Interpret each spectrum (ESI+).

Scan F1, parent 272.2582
++++ [>50%]:
272.258 [C16H34NO2+ (precursor)]
+++ [15-50%]:
90.977, 104.071 [C4H10NO2+ (C12H24 lost)]
++ [4-15%]:
54.074, 57.071 [C4H9+], 58.066 [C3H8N+], 71.086 [C5H11+], 79.079, 88.076 [C4H10NO+ (C12H24O lost)], 95.086 [C7H11+ (C9H23NO2 lost)], 99.044 [C5H7O2+ (C11H27N lost)], 116.070 [C5H10NO2+ (C11H24 lost)], 121.102 [C9H13+ (C7H21NO2 lost)], 131.085, 164.930, 237.184, 254.247 [C16H32NO+ (H2O lost)], 255.174
Assignment: Ion C16H34NO2+, likely [M+H]+ of C16H33NO2; structure open. RT = 265 s.
Structure candidates for C16H33NO2 [M+H]+, most likely first: delmopinol, CCCC(CCC)CCCC1COCCN1CCO: 0.32 | 2-(Dodecyldimethylammonio)acetate, CCCCCCCCCCCC[N+](C)(C)CC(=O)[O-]: 0.12 | something else: 0.56

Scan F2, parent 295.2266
++++ [>50%]:
57.071 [C4H9+], 67.055 [C5H7+], 81.070 [C6H9+], 90.977, 95.086 [C7H11+]
+++ [15-50%]:
55.055 [C4H7+], 69.071 [C5H9+], 71.086 [C5H11+], 79.055 [C6H7+], 80.949, 83.086 [C6H11+], 85.102 [C6H13+], 93.070 [C7H9+], 97.102 [C7H13+ (C11H18O3 lost)], 99.081 [C6H11O+ (C12H20O2 lost)], 107.086 [C8H11+ (C10H20O3 lost)], 109.101 [C8H13+ (C10H18O3 lost)], 119.086 [C9H11+ (C9H20O3 lost)], 121.101 [C9H13+ (C9H18O3 lost)], 123.081 [C8H11O+ (C10H20O2 lost)], 123.117 [C9H15+ (C9H16O3 lost)], 125.096 [C8H13O+ (C10H18O2 lost)], 127.112 [C8H15O+ (C10H16O2 lost)], 133.101 [C10H13+ (C8H18O3 lost)], 135.117 [C10H15+ (C8H16O3 lost)], 147.117 [C11H15+ (C7H16O3 lost)], 149.133 [C11H17+ (C7H14O3 lost)], 151.112 [C10H15O+ (C8H16O2 lost)], 158.964, 179.143 [C12H19O+ (C6H12O2 lost)], 233.227 [C17H29+ (CH2O3 lost)], 261.221, 277.216 [C18H29O2+ (H2O lost)], 278.220, 279.231, 295.226 [C18H31O3+ (precursor)]
Assignment: Ion C18H31O3+, likely [M+H]+ of C18H30O3; structure open. RT = 266 s

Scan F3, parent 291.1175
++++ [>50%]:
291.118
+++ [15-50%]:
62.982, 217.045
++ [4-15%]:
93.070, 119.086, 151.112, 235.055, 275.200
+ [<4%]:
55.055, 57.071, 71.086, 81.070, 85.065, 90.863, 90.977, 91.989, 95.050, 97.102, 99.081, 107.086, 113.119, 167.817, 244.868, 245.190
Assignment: Losses from the precursor: C4H8 to 235.055. Small ions: 151.112 C10H15O+, 119.086 C9H11+, 107.086 C8H11+, 99.081 C6H11O+, 97.102 C7H13+, 95.050 C6H7O+, 93.070 C7H9+, 85.065 C5H9O+, 81.070 C6H9+. RT = 269 s

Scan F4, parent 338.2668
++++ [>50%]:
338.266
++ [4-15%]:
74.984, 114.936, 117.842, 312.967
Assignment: The ion is C18H37NNaO3+. This ion alone may not settle the call. RT = 263 s

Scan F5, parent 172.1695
++++ [>50%]:
67.055 [C5H7+ (C5H15NO lost)], 100.112 [C6H14N+ (C4H8O lost)], 109.101 [C8H13+ (C2H9NO lost)], 172.169 [C10H22NO+ (precursor)]
+++ [15-50%]:
155.107
++ [4-15%]:
57.071 [C4H9+ (C6H13NO lost)], 72.081 [C4H10N+ (C6H12O lost)], 81.071 [C6H9+ (C4H13NO lost)], 83.086 [C6H11+ (C4H11NO lost)], 86.097 [C5H12N+ (C5H10O lost)], 88.076 [C4H10NO+ (C6H12 lost)], 95.086 [C7H11+ (C3H11NO lost)], 101.116, 102.092 [C5H12NO+ (C5H10 lost)], 110.105, 111.080, 119.086, 128.143 [C8H18N+ (C2H4O lost)], 137.096, 142.146, 150.014
Assignment: Ion C10H22NO+, likely [M+H]+ of C10H21NO; structure open. RT = 267 s

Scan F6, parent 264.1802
++++ [>50%]:
89.024 [C3H5O3+ (C9H21NO2 lost)]
+++ [15-50%]:
71.013 [C3H3O2+ (C9H23NO3 lost)], 128.953, 145.086 [C7H13O3+ (C5H13NO2 lost)]
++ [4-15%]:
57.071 [C4H9+ (piece *CCCC)], 82.945, 95.086 [C7H11+ (C5H15NO5 lost)], 135.081 [C9H11O+ (C3H15NO4 lost)]
Assignment: Likely dibutyl (s)-malate, CCCCOC(=O)CC(O)C(=O)OCCCC (C12H22O5, [M+NH4]+). RT = 269 s.
Structure candidates for C12H22O5 [M+NH4]+, most likely first: dibutyl (s)-malate, CCCCOC(=O)CC(O)C(=O)OCCCC: 0.72 | something else: 0.28

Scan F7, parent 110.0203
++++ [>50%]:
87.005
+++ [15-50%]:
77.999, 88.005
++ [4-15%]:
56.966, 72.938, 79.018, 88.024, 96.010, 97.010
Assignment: Likely magnesium adduct ion: MgC2H4N3O+. RT = 264 s

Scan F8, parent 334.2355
++++ [>50%]:
334.235 [C18H33NNaO3+ (precursor)]
++ [4-15%]:
234.146 [C12H21NNaO2+ (C6H12O lost)]
+ [<4%]:
62.982, 75.045 [C3H7O2+], 81.070 [C6H9+], 90.977, 91.889, 95.086 [C7H11+], 105.123, 109.102 [C8H13+], 127.964, 133.101 [C10H13+], 155.107 [C9H15O2+ (C9H18NNaO lost)], 158.964, 173.117 [C9H17O3+ (C9H16NNa lost)], 183.804, 252.188
Assignment: Ion formula probably C18H33NNaO3+. A better scan would help confirm this. RT = 273 s

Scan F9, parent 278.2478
++++ [>50%]:
80.948, 81.070 [C6H9+ (C12H23NO lost)]
+++ [15-50%]:
67.055 [C5H7+], 90.977, 93.070 [C7H9+ (C11H23NO lost)], 95.086 [C7H11+ (C11H21NO lost)], 109.101 [C8H13+ (C10H19NO lost)], 121.101 [C9H13+ (C9H19NO lost)], 123.117 [C9H15+ (C9H17NO lost)], 149.024, 151.112 [C10H15O+ (C8H17N lost)], 219.056, 261.221 [C18H29O+ (NH3 lost)]
++ [4-15%]:
53.052, 57.071 [C4H9+], 64.978, 79.055 [C6H7+ (C12H25NO lost)], 86.100, 91.889, 95.083, 99.113, 105.070 [C8H9+ (C10H23NO lost)], 107.086 [C8H11+ (C10H21NO lost)], 120.853, 137.096 [C9H13O+ (C9H19N lost)], 137.132 [C10H17+ (C8H15NO lost)], 149.133 [C11H17+ (C7H15NO lost)], 159.117, 159.852, 164.930, 230.823
Assignment: Ion formula probably C18H32NO+. RT = 263 s

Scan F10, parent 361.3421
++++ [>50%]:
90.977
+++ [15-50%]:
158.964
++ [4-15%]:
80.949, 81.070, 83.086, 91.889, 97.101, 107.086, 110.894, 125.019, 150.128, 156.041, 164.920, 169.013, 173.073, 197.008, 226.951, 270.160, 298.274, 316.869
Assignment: Small ions: 150.128 C10H16N+, 107.086 C8H11+, 97.101 C7H13+, 81.070 C6H9+. RT = 271 s

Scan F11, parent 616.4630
++++ [>50%]:
59.050 [C3H7O+]
+++ [15-50%]:
117.091 [C6H13O2+]
++ [4-15%]:
57.034 [C3H5O+], 60.053, 61.937, 63.964, 125.148, 162.087, 175.133 [C9H19O3+], 193.860, 285.747, 291.117, 399.984, 430.797, 442.336, 450.877, 579.369, 588.681
Assignment: Likely PPG (10), CC(O)COC(C)COC(C)COC(C)COC(C)COC(C)COC(C)COC(C)COC(C)COC(C)CO (C30H62O11, [M+NH4]+). Class: Organooxygen compounds. A better scan would help confirm this. RT = 268 s.
Structure candidates for C30H62O11 [M+NH4]+, most likely first: PPG (10), CC(O)COC(C)COC(C)COC(C)COC(C)COC(C)COC(C)COC(C)COC(C)COC(C)CO: 0.82 | something else: 0.18

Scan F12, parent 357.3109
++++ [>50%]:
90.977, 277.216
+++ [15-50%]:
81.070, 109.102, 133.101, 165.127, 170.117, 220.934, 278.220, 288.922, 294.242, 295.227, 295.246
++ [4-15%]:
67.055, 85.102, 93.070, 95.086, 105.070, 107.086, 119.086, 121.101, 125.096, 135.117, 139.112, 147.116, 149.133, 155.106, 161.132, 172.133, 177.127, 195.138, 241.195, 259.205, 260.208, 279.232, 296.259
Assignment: Ion formula probably C20H41N2O3+. This ion alone may not settle the call. Much of the strong signal is not assigned to this ion. RT = 262 s

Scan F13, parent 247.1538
++++ [>50%]:
89.024 [C3H5O3+ (C9H18O2 lost)]
+++ [15-50%]:
57.071 [C4H9+ (C8H14O5 lost)], 71.013 [C3H3O2+ (C9H20O3 lost)], 124.087
++ [4-15%]:
145.086 [C7H13O3+ (C5H10O2 lost)]
Assignment: Tentatively dibutyl (s)-malate, CCCCOC(=O)CC(O)C(=O)OCCCC (C12H22O5, [M+H]+). Class: Hydroxy acids and derivatives. RT = 268 s.
Structure candidates for C12H22O5 [M+H]+, most likely first: dibutyl (s)-malate, CCCCOC(=O)CC(O)C(=O)OCCCC: 0.67 | something else: 0.33

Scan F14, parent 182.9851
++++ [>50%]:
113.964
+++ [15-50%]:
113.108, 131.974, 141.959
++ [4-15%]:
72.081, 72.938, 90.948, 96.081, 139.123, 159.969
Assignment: Likely inorganic or metal-containing ion. RT = 272 s

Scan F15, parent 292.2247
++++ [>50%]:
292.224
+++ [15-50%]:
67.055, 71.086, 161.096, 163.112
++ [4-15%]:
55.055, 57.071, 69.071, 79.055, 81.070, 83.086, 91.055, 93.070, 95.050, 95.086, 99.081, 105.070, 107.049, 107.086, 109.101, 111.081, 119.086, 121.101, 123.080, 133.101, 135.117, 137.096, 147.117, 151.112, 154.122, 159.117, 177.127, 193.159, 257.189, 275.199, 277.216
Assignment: Losses from the precursor: NH3 to 275.199, H2O + NH3 to 257.189. Small ions: 111.081 C7H11O+, 109.101 C8H13+, 99.081 C6H11O+, 95.086 C7H11+, 91.055 C7H7+, 83.086 C6H11+, 81.070 C6H9+, 79.055 C6H7+. RT = 273 s

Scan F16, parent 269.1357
++++ [>50%]:
269.136 [C12H22NaO5+ (precursor)]
++ [4-15%]:
57.071 [C4H9+], 69.071 [C5H9+], 83.086 [C6H11+ (C6H11NaO5 lost)], 109.101 [C8H13+ (C4H9NaO5 lost)], 121.101 [C9H13+ (C3H9NaO5 lost)], 135.003, 226.252
+ [<4%]:
54.980 [NaO2+], 71.086 [C5H11+ (C7H11NaO5 lost)], 72.045, 80.948, 95.086 [C7H11+ (C5H11NaO5 lost)], 97.102 [C7H13+ (C5H9NaO5 lost)], 125.962, 137.133 [C10H17+ (C2H5NaO5 lost)], 144.169, 164.930, 167.067 [C7H12NaO3+ (C5H10O2 lost)]
Assignment: Ion C12H22NaO5+, likely [M+Na]+ of C12H22O5; structure open. This ion alone may not settle the call. RT = 269 s

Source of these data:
Source: Homo sapiens
Mass spectrometer: Q Exactive
Study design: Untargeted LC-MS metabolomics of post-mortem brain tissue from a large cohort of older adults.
Material: brain tissue
Study: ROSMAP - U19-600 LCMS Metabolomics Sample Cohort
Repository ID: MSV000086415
